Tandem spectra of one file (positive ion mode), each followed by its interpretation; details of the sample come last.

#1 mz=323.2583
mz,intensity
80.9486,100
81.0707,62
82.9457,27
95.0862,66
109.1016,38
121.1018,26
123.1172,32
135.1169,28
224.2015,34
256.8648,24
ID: The ion is C20H35O3+. It comes off at 2.0 min.
Fragment ions: 81.0707 C6H9+ | 95.0862 C7H11+ | 109.1016 C8H13+ | 121.1018 C9H13+ | 135.1169 C10H15+

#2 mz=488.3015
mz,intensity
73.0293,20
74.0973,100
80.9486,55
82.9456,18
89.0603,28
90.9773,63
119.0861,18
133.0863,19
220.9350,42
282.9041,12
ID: Tentative composition C28H42NO6+. Some main peaks are unassigned, so the spectrum may be mixed. It comes off at 2.1 min.

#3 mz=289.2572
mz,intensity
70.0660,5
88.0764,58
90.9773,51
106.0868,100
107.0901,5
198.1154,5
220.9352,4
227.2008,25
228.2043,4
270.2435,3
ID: Likely Lauryl diethanolamide, CCCCCCCCCCCC(=O)N(CCO)CCO or a close isomer (C16H33NO3, [M+H]+). The selected precursor is its M+1 isotope peak. It comes off at 2.1 min.

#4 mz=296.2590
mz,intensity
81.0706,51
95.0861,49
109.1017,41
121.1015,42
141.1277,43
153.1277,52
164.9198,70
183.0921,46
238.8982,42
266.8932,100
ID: The ion is C18H34NO2+. It comes off at 2.2 min.
Fragment ions: 81.0706 C6H9+ | 95.0861 C7H11+ | 109.1017 C8H13+ | 121.1015 C9H13+ | 141.1277 C9H17O+ | 153.1277 C10H17O+

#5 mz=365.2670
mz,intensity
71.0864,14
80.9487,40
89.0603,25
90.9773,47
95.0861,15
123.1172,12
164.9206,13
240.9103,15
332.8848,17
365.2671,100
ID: Low-mass fragments fit 95.0861 C7H11+, 89.0603 C4H9O2+, 71.0864 C5H11+. It comes off at 2.3 min.

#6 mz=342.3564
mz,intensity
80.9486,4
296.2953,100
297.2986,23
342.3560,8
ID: Ion C21H45N2O+, likely [M+H]+ of C21H44N2O; structure open. The selected precursor is its M+1 isotope peak. It comes off at 3.1 min.

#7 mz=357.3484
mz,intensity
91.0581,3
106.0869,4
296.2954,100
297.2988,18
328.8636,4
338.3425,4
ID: Tentative composition C21H45N2O2+. It comes off at 3.2 min.
Structure candidates for C21H44N2O2 [M+H]+, most likely first: 3-(hexadecanoylamino)-N,N-dimethylpropan-1-amine oxide, CCCCCCCCCCCCCCCC(=O)NCCC[N+](C)(C)[O-]: 0.43 | not listed: 0.57
Fragment ions: 296.2954 C19H38NO+

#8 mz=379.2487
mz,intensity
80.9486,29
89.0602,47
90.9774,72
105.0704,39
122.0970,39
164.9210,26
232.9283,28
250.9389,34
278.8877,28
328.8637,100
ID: Low-mass fragments fit 122.0970 C8H12N+, 105.0704 C8H9+, 89.0602 C4H9O2+. It comes off at 3.8 min.

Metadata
Species: Mus musculus
MS platform: Q Exactive Plus
Material: cells
Treatment: imidacloprid
Strain: Neuro-2a
Project: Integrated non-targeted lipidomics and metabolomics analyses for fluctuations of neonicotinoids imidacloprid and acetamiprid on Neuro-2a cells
